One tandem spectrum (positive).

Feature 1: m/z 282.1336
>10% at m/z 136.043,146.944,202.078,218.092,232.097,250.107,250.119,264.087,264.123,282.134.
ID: Likely formula C14H19NO5 ([M+H]+, ion C14H20NO5+). Observed at 2.9 min.

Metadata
MS platform: Orbitrap Exploris 120
Preparation in this study: Positive mode LC-MS/MS on an Orbitrap Exploris 120, data-dependent MS2 acquisition.
Sample: material: algal extract mixed with marine dissolved organic matter; method: positive mode, MS2, Orbitrap Exploris 120
Title: DOM Interlab LCMS Study - Lab 19
